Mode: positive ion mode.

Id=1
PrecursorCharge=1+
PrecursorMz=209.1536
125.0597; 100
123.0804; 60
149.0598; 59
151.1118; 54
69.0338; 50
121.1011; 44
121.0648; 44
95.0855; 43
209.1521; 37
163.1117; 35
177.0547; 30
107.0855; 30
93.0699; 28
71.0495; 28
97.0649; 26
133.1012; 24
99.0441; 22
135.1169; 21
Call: Ion C13H21O2+, likely [M+H]+ of C13H20O2; structure open. Estimated probability 0.75. tR 208 s.
Possible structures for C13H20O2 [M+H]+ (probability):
0.07 CC(=O)C=CC12OC1(C)CCCC2(C)C
0.05 hydroxy-beta-ionone, CC(=O)C=CC1=C(C)CC(O)CC1(C)C
0.88 none of these
Peak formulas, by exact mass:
69.0338 = C4H5O+ (C9H16O lost)
71.0495 = C4H7O+ (C9H14O lost)
93.0699 = C7H9+ (C6H12O2 lost)
95.0855 = C7H11+ (C6H10O2 lost)
97.0649 = C6H9O+ (C7H12O lost)
99.0441 = C5H7O2+ (C8H14 lost)
107.0855 = C8H11+ (C5H10O2 lost)
121.0648 = C8H9O+ (C5H12O lost)
121.1011 = C9H13+ (C4H8O2 lost)
123.0804 = C8H11O+ (C5H10O lost)
125.0597 = C7H9O2+ (C6H12 lost)
133.1012 = C10H13+ (C3H8O2 lost)
135.1169 = C10H15+ (C3H6O2 lost)
151.1118 = C10H15O+ (C3H6O lost)
163.1117 = C11H15O+ (C2H6O lost)
209.1521 = C13H21O2+ (precursor)

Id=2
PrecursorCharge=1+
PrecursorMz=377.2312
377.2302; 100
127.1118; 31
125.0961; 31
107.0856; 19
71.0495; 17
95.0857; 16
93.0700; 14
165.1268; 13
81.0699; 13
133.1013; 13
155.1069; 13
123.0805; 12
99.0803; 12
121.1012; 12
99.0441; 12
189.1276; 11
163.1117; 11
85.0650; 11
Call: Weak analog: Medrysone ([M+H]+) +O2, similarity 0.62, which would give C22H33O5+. Tentative formulas, best first: C22H33O5+ (95% of fragment height). If C22H33O5+: peaks explained: 189.1276 C13H17O+, 165.1268 C11H17O+, 163.1117 C11H15O+, 155.1069 C9H15O2+, 133.1013 C10H13+, 127.1118 C8H15O+, 125.0961 C8H13O+, 123.0805 C8H11O+, 121.1012 C9H13+, 107.0856 C8H11+, 99.0803 C6H11O+, 99.0441 C5H7O2+, 95.0857 C7H11+, 93.0700 C7H9+, 85.0650 C5H9O+, 81.0699 C6H9+, 71.0495 C4H7O+. tR 249 s.

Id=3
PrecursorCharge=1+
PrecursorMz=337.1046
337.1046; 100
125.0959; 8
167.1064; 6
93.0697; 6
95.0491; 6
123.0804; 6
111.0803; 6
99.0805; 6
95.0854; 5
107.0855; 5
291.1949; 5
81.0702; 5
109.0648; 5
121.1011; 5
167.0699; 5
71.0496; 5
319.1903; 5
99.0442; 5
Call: Best ion formula, uncertain: C18H18NaO5+. A better scan would help confirm this. Estimated probability 0.83. tR 238 s.
Peak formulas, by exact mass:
71.0496 = C4H7O+
81.0702 = C6H9+
93.0697 = C7H9+
95.0491 = C6H7O+
95.0854 = C7H11+
99.0442 = C5H7O2+
99.0805 = C6H11O+
107.0855 = C8H11+
109.0648 = C7H9O+
111.0803 = C7H11O+
121.1011 = C9H13+
123.0804 = C8H11O+
125.0959 = C8H13O+
167.0699 = C9H11O3+ (C9H7NaO2 lost)
167.1064 = C10H15O2+ (C8H3NaO3 lost)
337.1046 = C18H18NaO5+ (precursor)

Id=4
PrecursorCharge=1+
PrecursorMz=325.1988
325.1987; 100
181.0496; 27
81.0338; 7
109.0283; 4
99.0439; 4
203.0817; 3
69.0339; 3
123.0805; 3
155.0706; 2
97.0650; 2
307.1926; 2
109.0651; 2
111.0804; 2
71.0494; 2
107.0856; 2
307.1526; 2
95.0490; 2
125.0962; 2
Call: By mass alone: 125.0962 C8H13O+, 123.0805 C8H11O+, 111.0804 C7H11O+, 109.0651 C7H9O+, 109.0283 C6H5O2+, 107.0856 C8H11+, 99.0439 C5H7O2+, 97.0650 C6H9O+, 95.0490 C6H7O+, 81.0338 C5H5O+, 71.0494 C4H7O+, 69.0339 C4H5O+. tR 186 s.

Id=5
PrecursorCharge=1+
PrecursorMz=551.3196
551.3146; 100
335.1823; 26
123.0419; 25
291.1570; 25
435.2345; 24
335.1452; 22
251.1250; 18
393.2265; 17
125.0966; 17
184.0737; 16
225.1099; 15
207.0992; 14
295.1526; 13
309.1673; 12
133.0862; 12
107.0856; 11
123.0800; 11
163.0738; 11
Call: Tentative formulas, best first: C28H48NaO9+ (90% of fragment height). By mass alone: 133.0862 C6H13O3+, 125.0966 C8H13O+, 107.0856 C8H11+. tR 236 s.

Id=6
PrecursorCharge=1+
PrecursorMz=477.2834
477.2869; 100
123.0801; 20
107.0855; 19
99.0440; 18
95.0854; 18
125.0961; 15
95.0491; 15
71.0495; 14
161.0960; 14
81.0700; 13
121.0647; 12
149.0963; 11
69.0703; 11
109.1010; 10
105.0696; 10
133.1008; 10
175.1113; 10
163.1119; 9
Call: Best ion formula, uncertain: C27H41O7+. A better scan would help confirm this. Estimated probability 0.60. tR 245 s.
Peak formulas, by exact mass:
69.0703 = C5H9+
71.0495 = C4H7O+
81.0700 = C6H9+
95.0491 = C6H7O+
95.0854 = C7H11+
99.0440 = C5H7O2+
105.0696 = C8H9+
107.0855 = C8H11+
109.1010 = C8H13+
121.0647 = C8H9O+
123.0801 = C8H11O+
125.0961 = C8H13O+
133.1008 = C10H13+
149.0963 = C10H13O+
161.0960 = C11H13O+
163.1119 = C11H15O+
175.1113 = C12H15O+
477.2869 = C27H41O7+ (precursor)

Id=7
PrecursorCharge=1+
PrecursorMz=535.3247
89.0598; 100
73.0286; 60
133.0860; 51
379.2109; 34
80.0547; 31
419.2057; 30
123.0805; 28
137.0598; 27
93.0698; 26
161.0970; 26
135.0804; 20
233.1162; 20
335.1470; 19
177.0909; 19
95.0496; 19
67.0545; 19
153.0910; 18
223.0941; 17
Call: Best ion formula, uncertain: C28H48NaO8+. A better scan would help confirm this. Estimated probability 0.69. tR 213 s.
Peak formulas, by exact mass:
67.0545 = C5H7+
73.0286 = C3H5O2+
93.0698 = C7H9+
95.0496 = C6H7O+
123.0805 = C8H11O+
135.0804 = C9H11O+
137.0598 = C8H9O2+
153.0910 = C9H13O2+
161.0970 = C11H13O+
177.0909 = C11H13O2+
223.0941 = C10H16NaO4+
335.1470 = C16H24NaO6+
379.2109 = C21H31O6+ (C7H17NaO2 lost)
419.2057 = C21H32NaO7+ (C7H16O lost)

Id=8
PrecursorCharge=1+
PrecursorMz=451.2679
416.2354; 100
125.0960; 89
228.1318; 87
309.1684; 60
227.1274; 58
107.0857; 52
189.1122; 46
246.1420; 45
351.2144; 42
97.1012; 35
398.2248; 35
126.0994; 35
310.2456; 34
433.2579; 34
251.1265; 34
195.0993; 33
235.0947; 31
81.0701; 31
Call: Precursor loses H2O to 433.2579. By mass alone: 125.0960 C8H13O+, 107.0857 C8H11+, 97.1012 C7H13+, 81.0701 C6H9+. tR 239 s.

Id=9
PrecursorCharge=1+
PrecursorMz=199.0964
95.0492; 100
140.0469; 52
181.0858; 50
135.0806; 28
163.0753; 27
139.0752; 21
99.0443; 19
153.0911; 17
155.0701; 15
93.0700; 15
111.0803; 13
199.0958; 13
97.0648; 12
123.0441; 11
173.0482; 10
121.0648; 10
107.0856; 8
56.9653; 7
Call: Ion C10H15O4+, likely [M+H]+ of C10H14O4; structure open. A better scan would help confirm this. Estimated probability 0.76. tR 103 s.
Peak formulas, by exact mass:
93.0700 = C7H9+ (C3H6O4 lost)
95.0492 = C6H7O+ (C4H8O3 lost)
97.0648 = C6H9O+ (C4H6O3 lost)
99.0443 = C5H7O2+ (C5H8O2 lost)
107.0856 = C8H11+ (C2H4O4 lost)
111.0803 = C7H11O+ (C3H4O3 lost)
121.0648 = C8H9O+ (C2H6O3 lost)
123.0441 = C7H7O2+ (C3H8O2 lost)
135.0806 = C9H11O+ (CH2O2 + H2O lost)
139.0752 = C8H11O2+ (C2H4O2 lost)
140.0469 = C7H8O3+•
153.0911 = C9H13O2+ (CH2O2 lost)
155.0701 = C8H11O3+ (C2H4O lost)
163.0753 = C10H11O2+ (2 H2O lost)
181.0858 = C10H13O3+ (H2O lost)
199.0958 = C10H15O4+ (precursor)

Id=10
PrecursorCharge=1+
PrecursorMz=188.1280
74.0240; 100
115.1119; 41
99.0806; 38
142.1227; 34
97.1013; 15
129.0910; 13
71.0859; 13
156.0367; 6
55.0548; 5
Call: Tentatively 2-amino-4-oxononanoic acid, CCCCCC(=O)CC(N)C(=O)O (C9H17NO3, [M+H]+). Likely class: Carboxylic acids and derivatives. Estimated probability 0.69. tR 100 s.
Possible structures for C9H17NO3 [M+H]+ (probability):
0.69 2-amino-4-oxononanoic acid, CCCCCC(=O)CC(N)C(=O)O
0.31 none of these
Peak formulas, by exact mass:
55.0548 = C4H7+ (C5H11NO3 lost)
71.0859 = C5H11+ (C4H7NO3 lost)
74.0240 = C2H4NO2+ (C7H14O lost)
97.1013 = C7H13+ (C2H5NO3 lost)
99.0806 = C6H11O+ (C3H7NO2 lost)
115.1119 = C7H15O+ (C2H3NO2 lost)
129.0910 = C7H13O2+ (C2H5NO lost)
142.1227 = C8H16NO+ (CH2O2 lost)

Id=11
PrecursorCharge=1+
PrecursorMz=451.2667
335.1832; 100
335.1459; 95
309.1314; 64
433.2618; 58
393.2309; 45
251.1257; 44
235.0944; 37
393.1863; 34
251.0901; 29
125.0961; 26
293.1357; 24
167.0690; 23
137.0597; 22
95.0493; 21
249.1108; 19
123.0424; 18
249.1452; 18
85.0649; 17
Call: Tentative formulas, best first: C23H40NaO7+ (71% of fragment height). By mass alone: 125.0961 C8H13O+, 95.0493 C6H7O+, 85.0649 C5H9O+. tR 207 s.

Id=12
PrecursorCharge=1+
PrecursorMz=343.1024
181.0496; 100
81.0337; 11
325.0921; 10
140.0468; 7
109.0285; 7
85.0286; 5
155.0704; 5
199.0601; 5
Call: Tentatively COc1cc(C(=O)OCC2OC(O)C(O)C(O)C2O)cc(OC)c1O or a related isomer (C15H20O10, [M+H-H2O]+). Likely class: Tannins. Estimated probability 0.59. tR 141 s.
Possible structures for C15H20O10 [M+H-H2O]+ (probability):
0.59 COc1cc(C(=O)OCC2OC(O)C(O)C(O)C2O)cc(OC)c1O
0.05 Benzoic acid + 1O, 2MeO, O-Hex, COc1cc(C(=O)OC2OC(CO)C(O)C(O)C2O)cc(OC)c1O
0.36 none of these
Peak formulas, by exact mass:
81.0337 = C5H5O+
85.0286 = C4H5O2+
109.0285 = C6H5O2+
155.0704 = C8H11O3+ (C7H8O6 lost)
181.0496 = C9H9O4+ (C6H10O5 lost)
199.0601 = C9H11O5+ (C6H8O4 lost)
325.0921 = C15H17O8+ (H2O lost)

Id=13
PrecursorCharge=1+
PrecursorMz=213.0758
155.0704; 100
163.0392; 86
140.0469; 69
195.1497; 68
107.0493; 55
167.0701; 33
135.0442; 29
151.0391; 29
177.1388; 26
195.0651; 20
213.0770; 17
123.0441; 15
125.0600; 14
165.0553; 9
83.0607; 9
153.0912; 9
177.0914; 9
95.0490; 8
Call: [M+H]+ of C10H12O5, probably Danielone, COc1cc(C(=O)CO)cc(OC)c1O. Likely class: Organooxygen compounds. Estimated probability 0.72. tR 110 s.
Possible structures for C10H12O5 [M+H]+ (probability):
0.72 Danielone, COc1cc(C(=O)CO)cc(OC)c1O
0.28 none of these
Peak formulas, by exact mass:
95.0490 = C6H7O+ (C4H6O4 lost)
107.0493 = C7H7O+ (C3H6O4 lost)
123.0441 = C7H7O2+ (C3H6O3 lost)
125.0600 = C7H9O2+ (C3H4O3 lost)
135.0442 = C8H7O2+ methylenedioxybenzyl or methoxybenzoyl
140.0469 = C7H8O3+•
151.0391 = C8H7O3+ (C2H6O2 lost)
155.0704 = C8H11O3+ (C2H2O2 lost)
163.0392 = C9H7O3+ (CH6O2 lost)
165.0553 = C9H9O3+ (CH4O2 lost)
167.0701 = C9H11O3+ (CH2O2 lost)
195.0651 = C10H11O4+ (H2O lost)
213.0770 = C10H13O5+ (precursor)

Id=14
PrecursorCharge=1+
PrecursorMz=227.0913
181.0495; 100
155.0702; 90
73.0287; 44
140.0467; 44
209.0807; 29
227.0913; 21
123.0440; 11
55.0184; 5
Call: [M+H]+ of C11H14O5, probably COc1cc(C(=O)CCO)cc(OC)c1O. Likely class: Organooxygen compounds. Estimated probability 0.73. tR 131 s.
Possible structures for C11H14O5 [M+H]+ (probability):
0.73 COc1cc(C(=O)CCO)cc(OC)c1O
0.27 none of these
Peak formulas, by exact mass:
55.0184 = C3H3O+ (C8H12O4 lost)
73.0287 = C3H5O2+ (C8H10O3 lost)
123.0440 = C7H7O2+ (C4H8O3 lost)
140.0467 = C7H8O3+•
155.0702 = C8H11O3+ (C3H4O2 lost)
181.0495 = C9H9O4+ (C2H6O lost)
209.0807 = C11H13O4+ (H2O lost)
227.0913 = C11H15O5+ (precursor)

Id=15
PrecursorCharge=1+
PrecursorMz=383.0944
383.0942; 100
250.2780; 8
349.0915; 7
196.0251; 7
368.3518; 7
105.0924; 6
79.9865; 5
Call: Best ion formula, uncertain: C15H20NaO10+. A better scan would help confirm this. tR 93 s.

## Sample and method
Source: Homo sapiens
MS platform: Q Exactive
Method: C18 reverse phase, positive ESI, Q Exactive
Time: day 23
Material: saliva swab
Treatment: bacteriophage therapy with antibiotics
Extract: methanol-water (4:1)
Clinical group: Staphylococcus aureus device infection
Study: Bacteriophage
Tags: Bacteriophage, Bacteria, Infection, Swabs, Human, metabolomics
